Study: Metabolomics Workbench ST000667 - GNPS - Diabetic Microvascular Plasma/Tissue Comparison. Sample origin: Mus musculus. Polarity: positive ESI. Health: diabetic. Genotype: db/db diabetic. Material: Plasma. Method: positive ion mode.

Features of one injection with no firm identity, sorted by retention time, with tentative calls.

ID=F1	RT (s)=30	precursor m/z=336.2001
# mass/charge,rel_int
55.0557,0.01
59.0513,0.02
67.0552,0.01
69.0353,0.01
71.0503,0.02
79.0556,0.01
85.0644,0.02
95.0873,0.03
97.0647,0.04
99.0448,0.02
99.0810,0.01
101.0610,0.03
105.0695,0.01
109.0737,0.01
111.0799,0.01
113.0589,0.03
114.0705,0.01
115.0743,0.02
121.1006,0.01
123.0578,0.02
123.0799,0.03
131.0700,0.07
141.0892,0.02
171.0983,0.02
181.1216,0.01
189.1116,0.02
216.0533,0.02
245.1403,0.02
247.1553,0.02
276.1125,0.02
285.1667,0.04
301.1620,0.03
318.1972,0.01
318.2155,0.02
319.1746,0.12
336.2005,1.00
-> Best ion formula, uncertain: C15H30NO7+. This spectrum alone may not be enough to confirm it. (p = 0.68).
Peak formulas, by exact mass: 67.0552 = C5H7+; 85.0644 = C5H9O+; 97.0647 = C6H9O+; 99.0448 = C5H7O2+; 99.0810 = C6H11O+; 105.0695 = C8H9+; 111.0799 = C7H11O+; 113.0589 = C6H9O2+; 115.0743 = C6H11O2+; 121.1006 = C9H13+; 123.0799 = C8H11O+; 131.0700 = C6H11O3+; 181.1216 = C11H17O2+; 189.1116 = C9H17O4+; 245.1403 = C15H19NO2+•; 247.1553 = C12H23O5+ loss of C3H7NO2; 319.1746 = C15H27O7+ loss of NH3; 336.2005 = C15H30NO7+ precursor

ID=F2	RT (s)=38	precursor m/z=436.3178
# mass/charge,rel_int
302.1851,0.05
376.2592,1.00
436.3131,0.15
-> Candidate ion formulas, none certain: C22H47NO5P+ (score 0.13, explains 66%).

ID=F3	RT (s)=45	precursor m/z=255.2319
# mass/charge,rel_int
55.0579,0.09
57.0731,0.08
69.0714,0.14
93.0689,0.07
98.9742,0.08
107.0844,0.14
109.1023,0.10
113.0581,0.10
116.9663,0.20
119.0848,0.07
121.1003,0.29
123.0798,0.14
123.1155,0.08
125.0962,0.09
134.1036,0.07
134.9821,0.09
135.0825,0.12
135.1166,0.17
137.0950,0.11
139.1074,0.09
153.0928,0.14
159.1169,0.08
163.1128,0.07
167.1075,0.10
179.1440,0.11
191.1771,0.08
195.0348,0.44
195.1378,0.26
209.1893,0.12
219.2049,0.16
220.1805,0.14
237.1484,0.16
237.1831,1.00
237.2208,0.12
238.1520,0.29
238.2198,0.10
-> Best ion formula, uncertain: C16H31O2+.

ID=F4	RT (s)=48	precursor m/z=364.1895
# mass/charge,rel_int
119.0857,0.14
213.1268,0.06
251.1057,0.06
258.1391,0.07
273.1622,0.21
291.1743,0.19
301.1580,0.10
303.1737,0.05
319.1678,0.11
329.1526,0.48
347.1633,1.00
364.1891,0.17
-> C23H26NO3+; most likely C23H22O3 as [M+NH4]+. No structure assigned. (p = 0.76).
Peak formulas, by exact mass: 119.0857 = C9H11+; 213.1268 = C15H17O+; 251.1057 = C17H15O2+; 273.1622 = C21H21+ loss of C2H5NO3; 291.1743 = C21H23O+ loss of C2H3NO2; 301.1580 = C22H21O+ loss of CH5NO2; 303.1737 = C22H23O+ loss of CH3NO2; 319.1678 = C22H23O2+ loss of CH3NO; 329.1526 = C23H21O2+ loss of H2O + NH3; 347.1633 = C23H23O3+ loss of NH3; 364.1891 = C23H26NO3+ precursor

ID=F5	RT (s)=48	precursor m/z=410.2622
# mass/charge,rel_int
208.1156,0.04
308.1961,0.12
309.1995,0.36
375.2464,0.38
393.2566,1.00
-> Best ion formula, uncertain: C21H36N3O5+. This ion alone may not settle the call. Some main peaks are unassigned, so the spectrum may be mixed.

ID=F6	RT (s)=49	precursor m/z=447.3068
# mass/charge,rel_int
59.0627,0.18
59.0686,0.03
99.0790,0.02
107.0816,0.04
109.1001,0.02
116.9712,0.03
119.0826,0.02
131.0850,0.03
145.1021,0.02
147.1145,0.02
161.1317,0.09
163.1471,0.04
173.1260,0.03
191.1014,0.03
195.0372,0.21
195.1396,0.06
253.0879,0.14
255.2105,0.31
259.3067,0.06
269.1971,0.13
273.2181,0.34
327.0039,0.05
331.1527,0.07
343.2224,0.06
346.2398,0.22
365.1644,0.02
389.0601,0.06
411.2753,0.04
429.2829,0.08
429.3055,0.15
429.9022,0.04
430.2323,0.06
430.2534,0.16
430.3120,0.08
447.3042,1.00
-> By mass alone: 145.1021 C11H13+, 131.0850 C10H11+.

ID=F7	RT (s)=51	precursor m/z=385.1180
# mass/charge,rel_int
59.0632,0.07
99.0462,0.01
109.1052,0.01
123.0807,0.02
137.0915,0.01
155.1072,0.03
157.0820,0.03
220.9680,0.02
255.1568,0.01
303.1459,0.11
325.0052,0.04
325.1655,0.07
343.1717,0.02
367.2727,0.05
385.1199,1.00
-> Best ion formula, uncertain: C23H22KO3+. This ion alone may not settle the call.

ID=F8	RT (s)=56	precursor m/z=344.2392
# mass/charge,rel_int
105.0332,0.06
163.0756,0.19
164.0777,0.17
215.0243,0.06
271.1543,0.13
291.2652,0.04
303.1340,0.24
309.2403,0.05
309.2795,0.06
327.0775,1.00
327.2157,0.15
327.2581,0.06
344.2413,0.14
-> Best ion formula, uncertain: C18H34NO5+. This spectrum alone may not be enough to confirm it. Some main peaks are unassigned, so the spectrum may be mixed.
